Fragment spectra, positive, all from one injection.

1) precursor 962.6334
Large:
107.049 [C7H7O+], 163.111 [C11H15O+], 219.174 [C15H23O+], 259.168 [C17H23O2+], 260.172, 443.169 [C24H27O8+]
Medium:
50.948, 62.094, 148.152, 149.060 [C9H9O2+], 205.123 [C13H17O2+], 261.179, 292.229, 340.084, 379.074, 555.289, 609.238, 795.844, 802.599 [C51H80NO6+ (loss of C6H8O5)]
Small:
83.049 [C5H7O+], 215.071
Assignment: [M+NH4]+ of C57H84O11; best candidate, uncertain: CC(C)(C)c1cc(CCC(=O)OCC(COC=O)(COC(=O)CCc2cc(C(C)(C)C)c(O)c(C(C)(C)C)c2)COC(=O)CCc2cc(C(C)(C)C)c(O)c(C(C)(C)C)c2)cc(C(C)(C)C)c1O. (p = 0.56). Retention time: 7.5 min.
Chance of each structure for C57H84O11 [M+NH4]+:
- 0.56 CC(C)(C)c1cc(CCC(=O)OCC(COC=O)(COC(=O)CCc2cc(C(C)(C)C)c(O)c(C(C)(C)C)c2)COC(=O)CCc2cc(C(C)(C)C)c(O)c(C(C)(C)C)c2)cc(C(C)(C)C)c1O
- 0.44 something else

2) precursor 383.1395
Large:
327.078 [C18H16O4P+ (loss of C4H8)], 383.141 [C22H24O4P+ precursor]
Medium:
57.068, 57.070 [C4H9+], 91.907, 111.074, 126.170
Assignment: Tentative composition C22H24O4P+. (p = 0.57). Retention time: 8.3 min.
Chance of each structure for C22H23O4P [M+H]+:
- 0.30 (2-tert-butylphenyl) diphenyl phosphate, CC(C)(C)c1ccccc1OP(=O)(Oc1ccccc1)Oc1ccccc1
- 0.06 (4-tert-butylphenyl) diphenyl phosphate, CC(C)(C)c1ccc(OP(=O)(Oc2ccccc2)Oc2ccccc2)cc1
- 0.64 something else

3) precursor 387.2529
Large:
109.101 [C8H13+], 151.148 [C11H19+], 177.091 [C11H13O2+], 195.138 [C12H19O2+ (loss of C12H16O2)]
Medium:
57.070 [C4H9+], 95.086 [C7H11+], 123.117 [C9H15+], 125.096 [C8H13O+], 139.075 [C8H11O2+], 149.132 [C11H17+], 167.143 [C11H19O+], 331.191 [C20H27O4+ (loss of C4H8)], 385.416
Small:
186.967, 286.848
Assignment: Tentative composition C24H35O4+. (p = 0.61). Retention time: 7.1 min.

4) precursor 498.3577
Large:
107.049 [C7H7O+], 163.112 [C11H15O+], 171.014, 191.106 [C12H15O2+], 219.174 [C15H23O+], 247.169 [C16H23O2+], 285.148 [C18H21O3+]
Medium:
57.070 [C4H9+], 229.086 [C14H13O3+], 341.211 [C22H29O3+ (loss of C9H19NO)], 369.207 [C23H29O4+ (loss of C8H19N)]
Small:
155.019, 239.113
Assignment: Ion C31H48NO4+, likely [M+NH4]+ of C31H44O4; structure open. (p = 0.87). Retention time: 7.1 min.

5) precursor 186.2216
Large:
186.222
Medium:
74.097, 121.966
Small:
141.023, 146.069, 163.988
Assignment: Ion formula C12H28N+; adduct and structure open. Retention time: 9.3 min.

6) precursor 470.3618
Large:
57.070 [C4H9+], 211.112 [C15H15O+], 267.175 [C19H23O+], 323.237 [C23H31O+ (loss of C7H17NO2)], 425.306 [C28H41O3+ (loss of C2H7N)]
Medium:
321.221, 381.318, 397.306
Small:
341.248 [C23H33O2+ (loss of C7H15NO)]
Assignment: Ion C30H48NO3+, likely [M+NH4]+ of C30H44O3; structure open. (p = 0.71). Retention time: 7.0 min.

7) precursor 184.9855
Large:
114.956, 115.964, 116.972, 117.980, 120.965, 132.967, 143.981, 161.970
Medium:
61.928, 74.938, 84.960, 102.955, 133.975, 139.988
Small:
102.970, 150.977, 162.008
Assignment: Likely inorganic or metal-containing ion. (p = 0.80). Retention time: 10.3 min.

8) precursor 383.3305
Large:
121.065 [C8H9O+]
Medium:
83.085 [C6H11+], 95.085 [C7H11+], 97.101 [C7H13+], 111.117 [C8H15+], 123.117 [C9H15+], 147.080 [C10H11O+], 303.946, 383.336
Small:
57.071 [C4H9+], 67.054 [C5H7+], 71.086 [C5H11+], 74.878, 78.022
Assignment: Tentative composition C27H43O+. This scan alone may not settle the call. (p = 0.79). Retention time: 7.8 min.

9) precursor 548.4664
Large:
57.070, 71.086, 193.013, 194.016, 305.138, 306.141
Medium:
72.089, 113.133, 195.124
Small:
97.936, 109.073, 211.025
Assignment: Small ions: 113.133 C8H17+, 71.086 C5H11+. Formula: undetermined. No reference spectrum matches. Retention time: 8.0 min.

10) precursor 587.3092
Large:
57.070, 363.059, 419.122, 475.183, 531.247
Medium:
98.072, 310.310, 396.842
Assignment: Losses from the precursor: C4H8 to 531.247. Small ions: 57.070 C4H9+. Formula: undetermined. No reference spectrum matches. Retention time: 7.6 min.

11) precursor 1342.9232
Large:
383.139 [C15H29O7P2+], 439.203 [C26H32O4P+], 495.265, 551.330, 607.387, 663.454
Medium:
57.070 [C4H9+], 327.077 [C18H16O4P+], 404.380, 517.237 [C35H33O4+], 797.348
Small:
91.908, 537.971
Assignment: [2M+NH4]+ of C42H63O4P; best candidate, uncertain: Tris(2,4-di-tert-butylphenyl)phosphate, CC(C)(C)c1ccc(OP(=O)(Oc2ccc(C(C)(C)C)cc2C(C)(C)C)Oc2ccc(C(C)(C)C)cc2C(C)(C)C)c(C(C)(C)C)c1. Class: Organic phosphoric acids and derivatives. Another ion of the same compound would help confirm this. (p = 0.58). Retention time: 8.3 min.

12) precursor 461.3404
Large:
57.070 [C4H9+], 461.341 [C32H45O2+ precursor]
Medium:
219.175 [C15H23O+], 349.217 [C24H29O2+ (loss of C8H16)]
Small:
71.086 [C5H11+], 80.051, 163.111 [C11H15O+], 173.095, 187.113, 189.127 [C13H17O+], 199.111 [C14H15O+], 201.164 [C15H21+], 203.143 [C14H19O+], 219.828, 235.845, 247.205 [C17H27O+], 263.294, 269.191 [C19H25O+ (loss of C13H20O)], 293.153 [C20H21O2+ (loss of C12H24)], 404.272 [C28H36O2+•], 405.279 [C28H37O2+ (loss of C4H8)]
Assignment: Tentative composition C32H45O2+. (p = 0.63). Retention time: 7.7 min.
Chance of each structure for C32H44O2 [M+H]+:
- 0.37 CC(C)(C)C1=CC(=CC=CC=C2C=C(C(C)(C)C)C(=O)C(C(C)(C)C)=C2)C=C(C(C)(C)C)C1=O
- 0.63 something else

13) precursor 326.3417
Large:
60.045 [C2H6NO+], 326.341 [C21H44NO+ precursor]
Medium:
57.070 [C4H9+], 71.086 [C5H11+], 256.263 [C16H34NO+ (loss of C5H10)]
Small:
54.046, 75.028, 82.012, 85.101 [C6H13+], 148.034, 170.100, 236.201
Assignment: [M+H]+ of C21H43NO; probably amylamine-C16:0, CCCCCCCCCCCCCCCC(=O)NCCCCC or a near isomer. (p = 0.80). Retention time: 7.1 min.

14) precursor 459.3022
Large:
235.052 [C12H12O3P+], 291.114 [C16H20O3P+ (loss of C12H24)], 347.177 [C20H28O3P+ (loss of C8H16)]
Medium:
57.070 [C4H9+], 403.240 [C24H36O3P+ (loss of C4H8)]
Assignment: Ion C28H44O3P+, likely [M+H]+ of C28H43O3P; structure open. (p = 0.89). Retention time: 7.3 min.
Chance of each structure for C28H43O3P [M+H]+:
- 0.49 bis(2,4-ditert-butylphenyl) hydrogen phosphite, CC(C)(C)c1ccc(OP(O)Oc2ccc(C(C)(C)C)cc2C(C)(C)C)c(C(C)(C)C)c1
- 0.03 bis(3,5-ditert-butylphenyl) hydrogen phosphite, CC(C)(C)c1cc(OP(O)Oc2cc(C(C)(C)C)cc(C(C)(C)C)c2)cc(C(C)(C)C)c1
- 0.03 bis(3,4-ditert-butylphenyl) hydrogen phosphite, CC(C)(C)c1ccc(OP(O)Oc2ccc(C(C)(C)C)c(C(C)(C)C)c2)cc1C(C)(C)C
- 0.45 something else

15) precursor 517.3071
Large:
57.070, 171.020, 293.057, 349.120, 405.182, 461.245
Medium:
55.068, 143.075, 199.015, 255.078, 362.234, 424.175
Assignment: Losses from the precursor: C4H8 to 461.245. Small ions: 57.070 C4H9+. Formula: undetermined. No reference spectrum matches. Retention time: 7.1 min.

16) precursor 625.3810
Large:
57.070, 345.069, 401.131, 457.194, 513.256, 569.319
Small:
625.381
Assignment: Losses from the precursor: C4H8 to 569.319. Small ions: 57.070 C4H9+. Formula: undetermined. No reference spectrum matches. Retention time: 7.9 min.

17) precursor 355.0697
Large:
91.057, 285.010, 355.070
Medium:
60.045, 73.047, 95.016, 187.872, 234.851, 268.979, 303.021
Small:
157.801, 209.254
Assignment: Likely siloxane background ion. (p = 0.95). Retention time: 7.5 min.

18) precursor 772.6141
Large:
57.070 [C4H9+], 71.086 [C5H11+], 89.060 [C4H9O2+], 133.086 [C6H13O3+]
Medium:
59.050 [C3H7O+], 73.065 [C4H9O+], 85.101 [C6H13+], 87.044 [C4H7O2+], 97.101 [C7H13+], 111.116 [C8H15+], 117.091 [C6H13O2+], 177.112 [C8H17O4+], 179.012
Small:
141.130
Assignment: [M+NH4]+ of C40H82O12; a weak lead is CCCCCCCCCCCCCCCCCCOCCOCCOCCOCCOCCOCCOCCOCCOCCOCCOCCO or something close to it. (p = 0.58). Retention time: 7.3 min.
Chance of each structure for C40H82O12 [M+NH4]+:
- 0.58 CCCCCCCCCCCCCCCCCCOCCOCCOCCOCCOCCOCCOCCOCCOCCOCCOCCO
- 0.42 something else

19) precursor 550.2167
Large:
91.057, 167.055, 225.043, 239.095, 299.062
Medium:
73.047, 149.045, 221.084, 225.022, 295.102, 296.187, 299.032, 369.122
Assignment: Likely siloxane background ion. (p = 0.95). Retention time: 8.2 min.

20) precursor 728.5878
Large:
57.070 [C4H9+], 71.086 [C5H11+], 89.060, 133.086
Medium:
73.065 [C4H9O+], 81.940, 85.101 [C6H13+], 87.044 [C4H7O2+], 97.101 [C7H13+], 117.014, 117.091 [C6H13O2+], 177.112, 283.225, 311.756, 346.386, 371.788, 434.809, 510.980, 702.201
Assignment: [M+NH4]+ of C38H78O11; a weak lead is CCCCCCCCCCCCCCCCCCOCCOCCOCCOCCOCCOCCOCCOCCOCCOCCO or something close to it. (p = 0.67). Retention time: 7.3 min.
Chance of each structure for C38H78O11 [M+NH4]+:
- 0.67 CCCCCCCCCCCCCCCCCCOCCOCCOCCOCCOCCOCCOCCOCCOCCOCCO
- 0.33 something else

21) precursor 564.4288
Large:
120.995 [C3H5O3S+]
Medium:
57.070 [C4H9+], 71.086 [C5H11+], 85.101 [C6H13+], 97.101 [C7H13+], 102.985 [C3H3O2S+], 193.016 [C6H9O5S+], 211.026
Small:
111.117 [C8H15+], 289.185
Assignment: Ion C30H62NO6S+, likely [M+NH4]+ of C30H58O6S; structure open. (p = 0.81). Retention time: 7.7 min.
Chance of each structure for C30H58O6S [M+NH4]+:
- 0.46 Propanoic acid, 3,3'-sulfonylbis-, didodecyl ester, CCCCCCCCCCCCOC(=O)CCS(=O)(=O)CCC(=O)OCCCCCCCCCCCC
- 0.54 something else

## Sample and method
MS platform: Q Exactive
Run type: blank
Title: Bacteriophage
Tags: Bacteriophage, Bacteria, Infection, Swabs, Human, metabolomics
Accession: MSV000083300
